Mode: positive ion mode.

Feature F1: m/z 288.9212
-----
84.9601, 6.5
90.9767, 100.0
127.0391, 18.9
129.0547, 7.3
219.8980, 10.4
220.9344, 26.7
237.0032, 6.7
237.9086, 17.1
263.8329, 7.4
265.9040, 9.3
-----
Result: Likely inorganic or metal-containing ion. Observed at 8.3 min.

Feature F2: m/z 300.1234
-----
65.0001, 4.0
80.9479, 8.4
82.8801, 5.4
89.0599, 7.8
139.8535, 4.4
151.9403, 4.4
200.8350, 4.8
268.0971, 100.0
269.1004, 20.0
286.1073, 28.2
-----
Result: Mass differences fit CH4O to 268.0971. Candidate ion formulas, none certain: C17H18NO4+, score 0.84. Top candidate: [M+H]+ of C17H17NO4. Assuming C17H18NO4+: assigned ions: 286.1073 C16H16NO4+, 268.0971 C16H14NO3+. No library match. Observed at 5.7 min.

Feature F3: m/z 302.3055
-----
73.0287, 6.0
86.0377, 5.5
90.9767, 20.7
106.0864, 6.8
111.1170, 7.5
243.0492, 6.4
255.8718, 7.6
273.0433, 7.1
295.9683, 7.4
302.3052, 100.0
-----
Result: Best ion formula, uncertain: C18H40NO2+. Observed at 8.2 min.

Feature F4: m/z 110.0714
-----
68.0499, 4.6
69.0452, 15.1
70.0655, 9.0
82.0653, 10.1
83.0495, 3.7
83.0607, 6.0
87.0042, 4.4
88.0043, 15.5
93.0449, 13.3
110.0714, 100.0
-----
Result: Ion formula C5H8N3+; adduct and structure open. Observed at 6.8 min.
Assigned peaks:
68.0499 C4H6N+ (loss of CH2N2)
69.0452 C3H5N2+ (loss of C2H3N)
70.0655 C4H8N+ (loss of CN2)
83.0607 C4H7N2+ (loss of HCN)
93.0449 C5H5N2+ (loss of NH3)
110.0714 precursor

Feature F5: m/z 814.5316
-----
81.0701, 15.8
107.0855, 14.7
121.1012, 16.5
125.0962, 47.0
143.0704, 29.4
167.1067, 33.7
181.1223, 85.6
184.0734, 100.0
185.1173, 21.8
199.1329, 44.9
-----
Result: Fragments with one fitting formula: 167.1067 C10H15O2+, 143.0704 C7H11O3+, 125.0962 C8H13O+, 121.1012 C9H13+, 107.0855 C8H11+, 81.0701 C6H9+. No confident formula. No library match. Observed at 6.3 min.

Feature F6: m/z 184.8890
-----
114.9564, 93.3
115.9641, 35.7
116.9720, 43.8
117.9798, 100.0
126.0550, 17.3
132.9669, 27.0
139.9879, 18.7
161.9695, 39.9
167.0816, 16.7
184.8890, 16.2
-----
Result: Likely inorganic or metal-containing ion. Observed at 6.7 min.

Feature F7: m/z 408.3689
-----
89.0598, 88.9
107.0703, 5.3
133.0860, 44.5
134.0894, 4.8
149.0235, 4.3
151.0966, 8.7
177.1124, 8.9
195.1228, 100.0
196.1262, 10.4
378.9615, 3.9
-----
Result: [M+NH4]+ of C22H46O5; a weak lead is 2-[2-[2-(2-tetradecoxyethoxy)ethoxy]ethoxy]ethanol, CCCCCCCCCCCCCCOCCOCCOCCOCCO or something close to it. Observed at 6.5 min.
Assigned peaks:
107.0703 C4H11O3+
151.0966 C6H15O4+
195.1228 C8H19O5+
Chance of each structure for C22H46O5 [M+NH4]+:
2-[2-[2-(2-tetradecoxyethoxy)ethoxy]ethoxy]ethanol, CCCCCCCCCCCCCCOCCOCCOCCOCCO: 0.63
not listed: 0.37

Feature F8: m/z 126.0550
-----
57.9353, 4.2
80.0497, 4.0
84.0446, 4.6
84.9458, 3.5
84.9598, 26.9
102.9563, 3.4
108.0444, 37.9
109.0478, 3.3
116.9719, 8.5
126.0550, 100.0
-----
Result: Ion C6H8NO2+, likely [M+H]+ of C6H7NO2; structure open. A better scan would help confirm this. Observed at 8.2 min.
Assigned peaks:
80.0497 C5H6N+ (loss of CH2O2)
84.0446 C4H6NO+ (loss of C2H2O)
108.0444 C6H6NO+ (loss of H2O)
126.0550 precursor
Chance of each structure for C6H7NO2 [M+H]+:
4-Aminocatechol, Nc1ccc(O)c(O)c1: 0.07
4-iminocyclohexa-1,5-diene-1,3-diol, N=C1C=CC(O)=CC1O: 0.03
not listed: 0.90

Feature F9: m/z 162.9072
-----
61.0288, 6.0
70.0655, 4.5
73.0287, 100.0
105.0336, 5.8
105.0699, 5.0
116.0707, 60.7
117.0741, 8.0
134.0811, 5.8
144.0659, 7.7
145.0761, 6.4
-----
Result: No confident formula. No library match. Observed at 6.8 min.

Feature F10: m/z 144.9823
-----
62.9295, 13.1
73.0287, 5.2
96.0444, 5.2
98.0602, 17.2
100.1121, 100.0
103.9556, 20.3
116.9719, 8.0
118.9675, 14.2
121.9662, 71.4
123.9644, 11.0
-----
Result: Likely inorganic or metal-containing ion. A better scan would help confirm this. Observed at 6.3 min.

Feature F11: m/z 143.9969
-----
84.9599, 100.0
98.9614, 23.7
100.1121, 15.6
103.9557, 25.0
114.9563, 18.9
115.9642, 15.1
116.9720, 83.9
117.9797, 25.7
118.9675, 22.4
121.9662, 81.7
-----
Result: Likely inorganic or metal-containing ion. Observed at 8.3 min.

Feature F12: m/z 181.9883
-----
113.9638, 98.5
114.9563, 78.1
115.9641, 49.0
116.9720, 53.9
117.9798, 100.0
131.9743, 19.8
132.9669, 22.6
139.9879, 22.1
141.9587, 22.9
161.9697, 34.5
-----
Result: Likely inorganic or metal-containing ion. Observed at 8.2 min.

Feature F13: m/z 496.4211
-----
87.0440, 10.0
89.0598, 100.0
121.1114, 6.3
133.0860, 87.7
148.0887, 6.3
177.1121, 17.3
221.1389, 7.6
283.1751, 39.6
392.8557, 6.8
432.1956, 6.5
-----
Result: Ion C26H58NO7+, likely [M+NH4]+ of C26H54O7; structure open. Observed at 6.5 min.
Assigned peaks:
87.0440 C4H7O2+
283.1751 C12H27O7+
Chance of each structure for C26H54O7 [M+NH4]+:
3,6,9,12,15,18-Hexaoxadotriacontan-1-ol, CCCCCCCCCCCCCCOCCOCCOCCOCCOCCOCCO: 0.30
CCCCCCCCCCCCC(C)OCCOCCOCCOCCOCCOCCO (in silico): 0.07
not listed: 0.63

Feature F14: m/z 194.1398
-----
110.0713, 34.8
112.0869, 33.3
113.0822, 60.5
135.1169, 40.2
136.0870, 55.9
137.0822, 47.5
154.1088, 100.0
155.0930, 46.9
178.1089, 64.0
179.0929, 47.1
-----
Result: Best ion formula, uncertain: C9H16N5+. Observed at 7.8 min.
Assigned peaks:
110.0713 C5H8N3+ (loss of C4H8N2)
112.0869 C5H10N3+ (loss of C4H6N2)
113.0822 C4H9N4+ (loss of C5H7N)
136.0870 C7H10N3+ (loss of C2H6N2)
137.0822 C6H9N4+ (loss of C3H7N)
154.1088 C6H12N5+ (loss of C3H4)
178.1089 C8H12N5+ (loss of CH4)

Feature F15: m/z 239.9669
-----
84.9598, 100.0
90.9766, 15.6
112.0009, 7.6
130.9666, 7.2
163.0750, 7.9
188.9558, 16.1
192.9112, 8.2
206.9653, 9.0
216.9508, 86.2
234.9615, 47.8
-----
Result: Likely inorganic or metal-containing ion. Observed at 8.3 min.

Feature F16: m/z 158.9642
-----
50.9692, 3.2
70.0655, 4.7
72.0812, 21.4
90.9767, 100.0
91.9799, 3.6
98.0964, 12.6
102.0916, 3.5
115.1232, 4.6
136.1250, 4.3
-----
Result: No confident formula. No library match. Observed at 8.2 min.

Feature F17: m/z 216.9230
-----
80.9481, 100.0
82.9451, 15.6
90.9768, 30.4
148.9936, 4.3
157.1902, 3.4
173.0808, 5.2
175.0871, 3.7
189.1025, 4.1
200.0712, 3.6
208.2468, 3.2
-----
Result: Probably not a sample metabolite as such: salt cluster ion, C2O2ClF3Na3+. Observed at 6.4 min.

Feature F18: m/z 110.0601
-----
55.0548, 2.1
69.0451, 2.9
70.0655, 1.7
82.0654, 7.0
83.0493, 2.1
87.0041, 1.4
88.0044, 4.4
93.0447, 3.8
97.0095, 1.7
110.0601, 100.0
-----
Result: Best ion formula, uncertain: C6H8NO+. Observed at 6.8 min.

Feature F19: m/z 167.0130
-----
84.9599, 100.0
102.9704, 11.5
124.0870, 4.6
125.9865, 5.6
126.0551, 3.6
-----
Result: Likely inorganic or metal-containing ion. Observed at 5.6 min.

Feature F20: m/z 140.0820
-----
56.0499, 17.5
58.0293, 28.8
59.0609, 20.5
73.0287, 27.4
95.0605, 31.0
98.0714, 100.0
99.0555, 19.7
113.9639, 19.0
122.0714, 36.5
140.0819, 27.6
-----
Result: Ion C6H10N3O+, likely [M+H]+ of C6H9N3O; structure open. Observed at 7.1 min.
Assigned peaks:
56.0499 C3H6N+ (loss of C3H4N2O)
58.0293 C2H4NO+ (loss of C4H6N2)
59.0609 C2H7N2+ (loss of C4H3NO)
95.0605 C5H7N2+ (loss of CH3NO)
98.0714 C4H8N3+ (loss of C2H2O)
99.0555 C4H7N2O+ (loss of C2H3N)
122.0714 C6H8N3+ (loss of H2O)
140.0819 precursor

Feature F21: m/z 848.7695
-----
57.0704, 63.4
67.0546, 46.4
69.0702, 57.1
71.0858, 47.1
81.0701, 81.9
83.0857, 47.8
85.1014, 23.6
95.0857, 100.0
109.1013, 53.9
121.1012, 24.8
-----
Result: Best ion formula, uncertain: C53H102NO6+. Observed at 6.9 min.
Assigned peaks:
57.0704 C4H9+
67.0546 C5H7+
69.0702 C5H9+
71.0858 C5H11+
81.0701 C6H9+
83.0857 C6H11+
85.1014 C6H13+
95.0857 C7H11+
109.1013 C8H13+
121.1012 C9H13+

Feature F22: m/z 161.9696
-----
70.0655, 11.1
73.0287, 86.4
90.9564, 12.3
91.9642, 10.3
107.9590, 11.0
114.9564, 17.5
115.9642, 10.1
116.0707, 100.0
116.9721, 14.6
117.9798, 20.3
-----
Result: Mass differences fit CO2 to 117.9798, CH2O2 to 115.9642. No confident formula. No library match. Observed at 8.2 min.

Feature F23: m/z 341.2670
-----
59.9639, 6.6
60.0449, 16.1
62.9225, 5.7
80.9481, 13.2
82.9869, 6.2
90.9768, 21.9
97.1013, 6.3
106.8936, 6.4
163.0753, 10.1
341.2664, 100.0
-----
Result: Ion formula C18H38NaO4+; adduct and structure open. Another ion of the same compound would help confirm this. Observed at 5.8 min.

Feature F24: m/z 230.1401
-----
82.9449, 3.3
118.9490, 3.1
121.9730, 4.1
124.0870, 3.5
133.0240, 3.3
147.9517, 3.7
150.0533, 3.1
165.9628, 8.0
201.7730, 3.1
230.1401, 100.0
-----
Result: Ion formula C12H16N5+; adduct and structure open. A better scan would help confirm this. Observed at 8.2 min.

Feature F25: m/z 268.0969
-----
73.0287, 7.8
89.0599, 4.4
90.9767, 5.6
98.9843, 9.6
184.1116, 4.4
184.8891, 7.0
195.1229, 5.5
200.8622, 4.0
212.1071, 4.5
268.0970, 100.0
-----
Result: Ion formula C16H14NO3+; adduct and structure open. A better scan would help confirm this. Observed at 6.8 min.

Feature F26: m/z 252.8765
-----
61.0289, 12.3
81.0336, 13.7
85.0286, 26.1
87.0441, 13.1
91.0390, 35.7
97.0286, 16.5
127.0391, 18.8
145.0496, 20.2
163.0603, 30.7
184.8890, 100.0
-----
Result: No confident formula. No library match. Observed at 6.7 min.

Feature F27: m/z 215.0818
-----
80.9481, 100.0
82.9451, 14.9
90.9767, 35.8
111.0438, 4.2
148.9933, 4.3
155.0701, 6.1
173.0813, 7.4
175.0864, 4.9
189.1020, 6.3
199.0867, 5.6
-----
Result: No confident formula. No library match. Observed at 5.7 min.

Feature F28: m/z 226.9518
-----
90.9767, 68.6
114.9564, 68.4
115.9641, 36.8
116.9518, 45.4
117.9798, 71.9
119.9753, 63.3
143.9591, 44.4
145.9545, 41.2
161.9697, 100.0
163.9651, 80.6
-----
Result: Likely inorganic or metal-containing ion. Observed at 8.2 min.

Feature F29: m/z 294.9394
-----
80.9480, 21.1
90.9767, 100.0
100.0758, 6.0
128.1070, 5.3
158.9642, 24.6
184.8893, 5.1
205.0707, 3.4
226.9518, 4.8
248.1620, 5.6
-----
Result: Likely inorganic or metal-containing ion. Observed at 6.5 min.

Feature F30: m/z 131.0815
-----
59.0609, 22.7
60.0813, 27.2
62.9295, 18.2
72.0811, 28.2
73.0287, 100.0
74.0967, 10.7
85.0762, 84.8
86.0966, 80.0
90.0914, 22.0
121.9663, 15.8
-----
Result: Ion C5H11N2O2+, likely [M+H]+ of C5H10N2O2; structure open. Observed at 8.1 min.
Assigned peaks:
59.0609 C2H7N2+ (loss of C3H4O2)
60.0813 C3H10N+ (loss of C2HNO2)
72.0811 C4H10N+ (loss of CHNO2)
73.0287 C3H5O2+ (loss of C2H6N2)
85.0762 C4H9N2+ (loss of CH2O2)
Chance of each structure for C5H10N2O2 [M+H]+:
5-methylpyrazolidine-3-carboxylic acid, CC1CC(C(=O)O)NN1: 0.07
O=C(O)C1CCCNN1: 0.06
2-(1-aminoethylideneamino)propanoic acid, CC(N)=NC(C)C(=O)O: 0.03
not listed: 0.84

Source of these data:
Instrument: Q Exactive
Method: pooled QC mix
Run type: pooled QC
